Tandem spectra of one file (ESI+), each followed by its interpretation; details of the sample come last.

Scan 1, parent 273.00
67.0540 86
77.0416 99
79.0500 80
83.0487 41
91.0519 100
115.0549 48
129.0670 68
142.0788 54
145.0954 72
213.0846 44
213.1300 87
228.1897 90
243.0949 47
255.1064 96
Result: Low-mass fragments fit 67.0540 C5H7+. Formula: undetermined. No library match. Observed at 741 s.

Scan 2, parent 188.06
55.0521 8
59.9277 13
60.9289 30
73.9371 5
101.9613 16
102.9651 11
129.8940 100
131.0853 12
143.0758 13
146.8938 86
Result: Reads as inorganic or metal-containing ion. Observed at 741 s.

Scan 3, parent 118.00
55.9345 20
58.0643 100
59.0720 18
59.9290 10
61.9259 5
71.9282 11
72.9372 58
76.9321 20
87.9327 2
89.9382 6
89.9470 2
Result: Reads as inorganic or metal-containing ion. Observed at 740 s.

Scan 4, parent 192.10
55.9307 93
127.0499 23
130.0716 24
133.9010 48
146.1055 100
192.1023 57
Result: Reads as inorganic or metal-containing ion. A better scan would help confirm this. Observed at 739 s.

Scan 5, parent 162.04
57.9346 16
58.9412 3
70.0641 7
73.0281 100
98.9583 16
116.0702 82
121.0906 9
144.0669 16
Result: Low-mass fragments fit 73.0281 C3H5O2+. Formula: undetermined. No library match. Observed at 741 s.

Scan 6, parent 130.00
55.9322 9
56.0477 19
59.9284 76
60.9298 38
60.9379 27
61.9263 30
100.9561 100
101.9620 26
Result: Reads as inorganic or metal-containing ion. Observed at 740 s.

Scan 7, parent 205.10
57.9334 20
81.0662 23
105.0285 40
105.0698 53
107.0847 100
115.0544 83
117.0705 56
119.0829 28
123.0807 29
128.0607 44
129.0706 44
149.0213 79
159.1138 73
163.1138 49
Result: Low-mass fragments fit 115.0544 C9H7+, 105.0698 C8H9+. Formula: undetermined. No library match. Observed at 740 s.

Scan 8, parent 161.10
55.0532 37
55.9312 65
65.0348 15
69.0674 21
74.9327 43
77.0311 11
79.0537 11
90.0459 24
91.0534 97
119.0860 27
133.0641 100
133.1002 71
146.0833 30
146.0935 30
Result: Reads as inorganic or metal-containing ion. A better scan would help confirm this. Observed at 739 s.

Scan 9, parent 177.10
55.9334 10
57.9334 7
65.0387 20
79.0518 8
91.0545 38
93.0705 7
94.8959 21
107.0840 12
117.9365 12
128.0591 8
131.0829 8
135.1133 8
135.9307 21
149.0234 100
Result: Reads as inorganic or metal-containing ion. A better scan would help confirm this. Observed at 740 s.

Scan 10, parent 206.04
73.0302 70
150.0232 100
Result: Reads as inorganic or metal-containing ion. A better scan would help confirm this. Observed at 741 s.

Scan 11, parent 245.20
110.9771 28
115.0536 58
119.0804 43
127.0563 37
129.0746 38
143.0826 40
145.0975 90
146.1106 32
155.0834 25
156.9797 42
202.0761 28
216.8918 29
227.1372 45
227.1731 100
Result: Formula: undetermined. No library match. Observed at 740 s.

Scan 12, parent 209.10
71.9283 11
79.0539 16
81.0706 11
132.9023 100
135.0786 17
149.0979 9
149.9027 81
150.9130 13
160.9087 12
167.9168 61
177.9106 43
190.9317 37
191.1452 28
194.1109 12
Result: Reads as inorganic or metal-containing ion. Observed at 740 s.

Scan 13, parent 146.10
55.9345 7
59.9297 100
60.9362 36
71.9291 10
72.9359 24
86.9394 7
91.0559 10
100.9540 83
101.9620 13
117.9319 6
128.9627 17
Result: Reads as inorganic or metal-containing ion. Observed at 739 s.

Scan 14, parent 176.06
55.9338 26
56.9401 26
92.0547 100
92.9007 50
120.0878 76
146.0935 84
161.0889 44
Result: Reads as inorganic or metal-containing ion. A better scan would help confirm this. Observed at 741 s.

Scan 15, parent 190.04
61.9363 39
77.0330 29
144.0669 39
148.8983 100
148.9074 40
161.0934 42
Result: Reads as inorganic or metal-containing ion. A better scan would help confirm this. Observed at 741 s.

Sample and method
Organism: Mus musculus
Mass spectrometer: ABI Sciex 5600 TripleTOF
Study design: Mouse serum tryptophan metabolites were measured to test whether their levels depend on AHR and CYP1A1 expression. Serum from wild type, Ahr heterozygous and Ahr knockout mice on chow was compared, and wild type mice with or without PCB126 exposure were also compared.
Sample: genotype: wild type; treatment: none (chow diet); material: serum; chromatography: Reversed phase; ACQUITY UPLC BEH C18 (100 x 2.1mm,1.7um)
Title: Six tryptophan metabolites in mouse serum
